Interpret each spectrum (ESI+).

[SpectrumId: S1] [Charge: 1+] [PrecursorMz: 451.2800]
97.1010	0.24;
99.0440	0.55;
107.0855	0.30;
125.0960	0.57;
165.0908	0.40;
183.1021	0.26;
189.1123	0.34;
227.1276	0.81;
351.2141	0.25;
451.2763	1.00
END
Low-mass fragments fit 107.0855 C8H11+, 97.1010 C7H13+. No formula scored well. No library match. RT = 242 s

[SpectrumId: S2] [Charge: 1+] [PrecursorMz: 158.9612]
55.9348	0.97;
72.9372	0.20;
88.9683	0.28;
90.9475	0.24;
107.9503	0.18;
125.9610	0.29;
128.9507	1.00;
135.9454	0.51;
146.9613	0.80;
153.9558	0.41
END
Reads as inorganic or metal-containing ion. RT = 242 s

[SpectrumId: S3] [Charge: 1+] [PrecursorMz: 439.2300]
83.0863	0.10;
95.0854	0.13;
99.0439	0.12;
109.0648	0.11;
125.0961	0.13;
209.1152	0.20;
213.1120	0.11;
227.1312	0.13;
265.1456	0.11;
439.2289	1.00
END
Low-mass fragments fit 95.0854 C7H11+, 83.0863 C6H11+. No formula scored well. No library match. RT = 242 s

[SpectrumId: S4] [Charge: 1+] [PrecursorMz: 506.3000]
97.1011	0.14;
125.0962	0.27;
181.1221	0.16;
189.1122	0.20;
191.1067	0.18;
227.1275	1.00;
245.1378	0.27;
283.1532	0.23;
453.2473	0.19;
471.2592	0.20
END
Likely formula C24H40O10 ([M+NH4]+, ion C24H44NO10+). RT = 242 s.
Peak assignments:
- 471.2592 C24H39O9+ (loss of H2O + NH3)
- 453.2473 C24H37O8+ (loss of 2 H2O + NH3)
- 283.1532 C15H23O5+
- 245.1378 C12H21O5+
- 227.1275 C12H19O4+
- 191.1067 C12H15O2+
- 189.1122 C9H17O4+
- 181.1221 C11H17O2+
- 97.1011 C7H13+

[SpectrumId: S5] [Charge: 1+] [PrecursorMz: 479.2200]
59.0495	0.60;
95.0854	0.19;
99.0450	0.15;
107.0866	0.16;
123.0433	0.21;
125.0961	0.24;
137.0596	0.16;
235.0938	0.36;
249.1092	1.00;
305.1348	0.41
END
Low-mass fragments fit 107.0866 C8H11+, 99.0450 C5H7O2+, 95.0854 C7H11+, 59.0495 C3H7O+. No formula scored well. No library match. RT = 243 s

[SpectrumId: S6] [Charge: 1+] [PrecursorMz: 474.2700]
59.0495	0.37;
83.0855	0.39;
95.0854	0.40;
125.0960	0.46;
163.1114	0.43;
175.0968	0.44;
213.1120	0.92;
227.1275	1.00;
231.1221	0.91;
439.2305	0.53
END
Tentative composition C23H40NO9+. Another ion of the same compound would help confirm this. RT = 243 s.
Peak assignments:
- 439.2305 C23H35O8+ (loss of H2O + NH3)
- 231.1221 C11H19O5+
- 227.1275 C12H19O4+
- 213.1120 C11H17O4+
- 175.0968 C8H15O4+
- 163.1114 C11H15O+
- 95.0854 C7H11+
- 83.0855 C6H11+
- 59.0495 C3H7O+

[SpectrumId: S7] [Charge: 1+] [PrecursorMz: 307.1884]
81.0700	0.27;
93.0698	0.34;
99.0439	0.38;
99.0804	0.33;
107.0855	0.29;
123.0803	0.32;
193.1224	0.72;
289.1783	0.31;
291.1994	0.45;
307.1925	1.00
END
Tentatively the lipid FA 18:5;O2 (C18H26O4, [M+H]+). RT = 243 s.
Peak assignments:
- 307.1925 C18H27O4+ (precursor)
- 289.1783 C18H25O3+ (loss of H2O)
- 193.1224 C12H17O2+ (loss of C6H10O2)
- 107.0855 C8H11+
- 99.0804 C6H11O+
- 99.0439 C5H7O2+
- 93.0698 C7H9+
- 81.0700 C6H9+

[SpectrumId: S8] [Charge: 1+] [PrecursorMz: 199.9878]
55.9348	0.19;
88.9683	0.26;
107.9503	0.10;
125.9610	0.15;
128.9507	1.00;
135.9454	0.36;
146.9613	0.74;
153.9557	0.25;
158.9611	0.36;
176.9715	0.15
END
Reads as inorganic or metal-containing ion. RT = 243 s

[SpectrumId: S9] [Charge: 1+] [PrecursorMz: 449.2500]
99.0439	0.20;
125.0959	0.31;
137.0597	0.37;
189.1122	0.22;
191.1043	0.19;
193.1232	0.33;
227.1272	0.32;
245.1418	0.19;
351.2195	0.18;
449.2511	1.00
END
Tentative composition C23H38NaO7+. This scan alone may not settle the call. RT = 244 s.
Peak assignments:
- 449.2511 C23H38NaO7+ (precursor)
- 227.1272 C12H19O4+
- 193.1232 C12H17O2+
- 191.1043 C10H16NaO2+
- 189.1122 C9H17O4+
- 137.0597 C8H9O2+
- 99.0439 C5H7O2+

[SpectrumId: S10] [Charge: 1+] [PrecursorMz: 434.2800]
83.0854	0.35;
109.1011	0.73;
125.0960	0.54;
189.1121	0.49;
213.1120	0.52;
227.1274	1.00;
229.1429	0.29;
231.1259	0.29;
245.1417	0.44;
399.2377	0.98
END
Low-mass fragments fit 109.1011 C8H13+, 83.0854 C6H11+. No formula scored well. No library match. RT = 244 s

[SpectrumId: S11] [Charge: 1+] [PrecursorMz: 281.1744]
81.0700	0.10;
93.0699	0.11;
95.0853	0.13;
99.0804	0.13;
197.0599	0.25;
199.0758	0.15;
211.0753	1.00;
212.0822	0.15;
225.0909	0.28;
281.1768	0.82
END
Tentative composition C16H25O4+. Much of the strong signal is not assigned to this ion. RT = 245 s

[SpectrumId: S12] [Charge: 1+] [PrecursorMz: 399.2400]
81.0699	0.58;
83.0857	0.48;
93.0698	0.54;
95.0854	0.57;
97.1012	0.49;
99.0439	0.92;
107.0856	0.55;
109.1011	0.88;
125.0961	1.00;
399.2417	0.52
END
Low-mass fragments fit 109.1011 C8H13+, 107.0856 C8H11+, 97.1012 C7H13+, 95.0854 C7H11+, 93.0698 C7H9+, 83.0857 C6H11+, 81.0699 C6H9+. Ranked ion formulas (unconfirmed): C22H31N4O3+ (95% of fragment height). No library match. RT = 246 s

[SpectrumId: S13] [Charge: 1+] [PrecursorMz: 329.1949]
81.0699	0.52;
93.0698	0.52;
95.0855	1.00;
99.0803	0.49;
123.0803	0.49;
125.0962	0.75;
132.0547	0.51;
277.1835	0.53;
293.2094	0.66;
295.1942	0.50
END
Tentative composition C17H29O6+. Another ion of the same compound would help confirm this. RT = 247 s.
Peak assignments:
- 99.0803 C6H11O+
- 95.0855 C7H11+
- 93.0698 C7H9+
- 81.0699 C6H9+

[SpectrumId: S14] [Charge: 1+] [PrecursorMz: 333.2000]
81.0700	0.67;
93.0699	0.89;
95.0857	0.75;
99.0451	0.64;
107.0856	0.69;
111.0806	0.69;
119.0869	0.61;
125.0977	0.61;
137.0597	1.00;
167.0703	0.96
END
Low-mass fragments fit 107.0856 C8H11+, 99.0451 C5H7O2+, 95.0857 C7H11+, 93.0699 C7H9+, 81.0700 C6H9+. No formula scored well. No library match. RT = 247 s

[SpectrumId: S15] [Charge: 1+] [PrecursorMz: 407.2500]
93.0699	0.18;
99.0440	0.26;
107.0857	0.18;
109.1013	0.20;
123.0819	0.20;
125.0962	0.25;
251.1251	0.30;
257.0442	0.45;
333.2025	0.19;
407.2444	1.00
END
Low-mass fragments fit 109.1013 C8H13+, 107.0857 C8H11+, 93.0699 C7H9+. No formula scored well. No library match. RT = 248 s

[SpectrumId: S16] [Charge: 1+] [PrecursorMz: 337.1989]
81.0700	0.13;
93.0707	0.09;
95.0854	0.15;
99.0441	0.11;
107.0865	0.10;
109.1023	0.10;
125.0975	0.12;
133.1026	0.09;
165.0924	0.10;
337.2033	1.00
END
Tentative composition C19H29O5+. This scan alone may not settle the call. RT = 250 s

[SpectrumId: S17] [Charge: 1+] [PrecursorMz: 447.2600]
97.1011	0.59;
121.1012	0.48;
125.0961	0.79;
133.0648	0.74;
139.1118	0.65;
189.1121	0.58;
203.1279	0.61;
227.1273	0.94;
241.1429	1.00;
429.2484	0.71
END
Tentative composition C22H39O9+. RT = 250 s.
Peak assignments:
- 429.2484 C22H37O8+ (loss of H2O)
- 241.1429 C13H21O4+
- 227.1273 C12H19O4+
- 203.1279 C10H19O4+
- 189.1121 C9H17O4+
- 139.1118 C9H15O+
- 133.0648 C9H9O+
- 97.1011 C7H13+

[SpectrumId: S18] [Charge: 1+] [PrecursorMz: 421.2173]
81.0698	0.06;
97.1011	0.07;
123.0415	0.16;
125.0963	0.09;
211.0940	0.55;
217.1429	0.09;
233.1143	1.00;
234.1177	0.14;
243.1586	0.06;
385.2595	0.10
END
Low-mass fragments fit 97.1011 C7H13+, 81.0698 C6H9+. No formula scored well. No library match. RT = 251 s

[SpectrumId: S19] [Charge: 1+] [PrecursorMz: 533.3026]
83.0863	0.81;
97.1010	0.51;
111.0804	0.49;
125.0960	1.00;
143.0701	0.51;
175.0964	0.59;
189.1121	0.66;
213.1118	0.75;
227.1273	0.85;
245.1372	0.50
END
Low-mass fragments fit 97.1010 C7H13+, 83.0863 C6H11+. Ranked ion formulas (unconfirmed): C29H45N2O5S+ (100% of fragment height); C32H41N2O5+ (100% of fragment height). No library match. RT = 251 s

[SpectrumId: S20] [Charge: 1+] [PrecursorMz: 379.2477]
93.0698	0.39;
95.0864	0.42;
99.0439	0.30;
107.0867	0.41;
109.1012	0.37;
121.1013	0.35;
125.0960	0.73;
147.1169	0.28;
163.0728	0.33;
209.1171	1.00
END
Likely formula C22H34O5 ([M+H]+, ion C22H35O5+). RT = 251 s.
Peak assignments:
- 209.1171 C12H17O3+ (loss of C10H18O2)
- 147.1169 C11H15+
- 109.1012 C8H13+
- 107.0867 C8H11+
- 99.0439 C5H7O2+
- 95.0864 C7H11+
- 93.0698 C7H9+

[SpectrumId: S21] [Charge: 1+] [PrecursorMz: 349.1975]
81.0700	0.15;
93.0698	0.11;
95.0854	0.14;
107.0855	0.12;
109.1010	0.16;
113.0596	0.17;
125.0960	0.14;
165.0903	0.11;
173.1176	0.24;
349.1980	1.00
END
Tentative composition C18H30NaO5+. RT = 252 s.
Peak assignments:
- 349.1980 C18H30NaO5+ (precursor)
- 173.1176 C9H17O3+ (loss of C9H13NaO2)
- 165.0903 C10H13O2+ (loss of C8H17NaO3)
- 113.0596 C6H9O2+
- 109.1010 C8H13+
- 107.0855 C8H11+
- 95.0854 C7H11+
- 93.0698 C7H9+
- 81.0700 C6H9+

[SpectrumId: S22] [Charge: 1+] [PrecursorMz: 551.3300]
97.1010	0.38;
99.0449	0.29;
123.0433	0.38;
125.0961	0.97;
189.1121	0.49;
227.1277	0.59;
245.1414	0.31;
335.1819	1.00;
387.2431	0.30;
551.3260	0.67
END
Low-mass fragments fit 99.0449 C5H7O2+, 97.1010 C7H13+. No formula scored well. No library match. RT = 253 s

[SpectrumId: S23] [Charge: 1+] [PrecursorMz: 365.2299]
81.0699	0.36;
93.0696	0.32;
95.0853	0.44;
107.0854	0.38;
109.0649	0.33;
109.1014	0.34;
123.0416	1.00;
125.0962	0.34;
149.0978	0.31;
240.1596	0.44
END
Low-mass fragments fit 109.1014 C8H13+, 107.0854 C8H11+, 95.0853 C7H11+, 93.0696 C7H9+, 81.0699 C6H9+. No formula scored well. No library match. RT = 253 s

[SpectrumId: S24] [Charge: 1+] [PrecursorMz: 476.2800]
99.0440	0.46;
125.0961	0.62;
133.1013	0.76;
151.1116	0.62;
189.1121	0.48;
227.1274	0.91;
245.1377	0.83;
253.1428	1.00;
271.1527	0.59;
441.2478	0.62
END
Low-mass fragments fit 133.1013 C10H13+. No formula scored well. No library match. RT = 254 s

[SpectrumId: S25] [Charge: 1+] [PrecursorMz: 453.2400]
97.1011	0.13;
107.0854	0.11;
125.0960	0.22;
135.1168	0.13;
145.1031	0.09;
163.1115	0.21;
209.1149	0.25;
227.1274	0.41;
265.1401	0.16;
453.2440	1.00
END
Low-mass fragments fit 135.1168 C10H15+, 107.0854 C8H11+, 97.1011 C7H13+. No formula scored well. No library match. RT = 255 s

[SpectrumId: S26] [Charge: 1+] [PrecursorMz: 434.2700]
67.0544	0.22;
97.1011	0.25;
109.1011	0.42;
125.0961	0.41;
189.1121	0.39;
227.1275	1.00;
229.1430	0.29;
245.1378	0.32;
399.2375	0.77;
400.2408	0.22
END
Low-mass fragments fit 109.1011 C8H13+, 97.1011 C7H13+, 67.0544 C5H7+. No formula scored well. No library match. RT = 255 s

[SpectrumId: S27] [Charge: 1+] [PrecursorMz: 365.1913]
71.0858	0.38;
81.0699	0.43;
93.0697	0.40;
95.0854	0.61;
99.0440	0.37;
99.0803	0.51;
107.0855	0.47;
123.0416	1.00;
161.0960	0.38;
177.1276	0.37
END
Low-mass fragments fit 107.0855 C8H11+, 95.0854 C7H11+, 93.0697 C7H9+, 81.0699 C6H9+, 71.0858 C5H11+. No formula scored well. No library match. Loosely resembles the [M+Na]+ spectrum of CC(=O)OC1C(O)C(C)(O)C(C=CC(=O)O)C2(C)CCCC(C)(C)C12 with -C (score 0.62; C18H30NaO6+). RT = 255 s

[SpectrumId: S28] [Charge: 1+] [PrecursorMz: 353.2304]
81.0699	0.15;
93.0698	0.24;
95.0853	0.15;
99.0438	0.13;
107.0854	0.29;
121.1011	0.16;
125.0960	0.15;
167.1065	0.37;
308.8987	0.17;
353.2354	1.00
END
Low-mass fragments fit 107.0854 C8H11+, 95.0853 C7H11+, 93.0698 C7H9+, 81.0699 C6H9+. Ranked ion formulas (unconfirmed): C20H33O5+ (74% of fragment height). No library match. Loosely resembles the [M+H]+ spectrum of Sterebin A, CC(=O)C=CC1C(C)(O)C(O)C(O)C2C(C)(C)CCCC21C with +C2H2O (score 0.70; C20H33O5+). RT = 256 s

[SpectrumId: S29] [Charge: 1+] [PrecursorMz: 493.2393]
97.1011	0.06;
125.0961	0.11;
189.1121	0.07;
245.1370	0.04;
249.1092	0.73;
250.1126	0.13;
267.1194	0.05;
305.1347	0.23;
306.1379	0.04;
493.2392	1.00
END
Likely formula C24H38O9 ([M+Na]+, ion C24H38NaO9+). RT = 257 s.
Peak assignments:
- 493.2392 C24H38NaO9+ (precursor)
- 305.1347 C15H22NaO5+ (loss of C9H16O4)
- 267.1194 C12H20NaO5+
- 249.1092 C12H18NaO4+
- 189.1121 C9H17O4+
- 97.1011 C7H13+

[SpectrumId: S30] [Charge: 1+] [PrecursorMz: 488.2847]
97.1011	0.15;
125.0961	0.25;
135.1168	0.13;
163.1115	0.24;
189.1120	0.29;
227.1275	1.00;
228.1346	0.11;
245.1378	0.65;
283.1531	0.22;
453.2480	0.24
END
Mass differences fit H2O + NH3 to 453.2480. Low-mass fragments fit 135.1168 C10H15+, 97.1011 C7H13+. Ranked ion formulas (unconfirmed): C24H42NO9+ (93% of fragment height). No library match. RT = 257 s

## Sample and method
Organism: Homo sapiens
MS platform: Q Exactive
Preparation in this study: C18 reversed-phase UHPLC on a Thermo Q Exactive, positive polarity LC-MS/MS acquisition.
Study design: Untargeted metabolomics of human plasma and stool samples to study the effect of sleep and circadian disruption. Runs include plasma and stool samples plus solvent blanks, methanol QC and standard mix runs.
Method: C18 RP-UHPLC, positive mode, Q Exactive
Material: feces
Data set: ONR HumanStudy
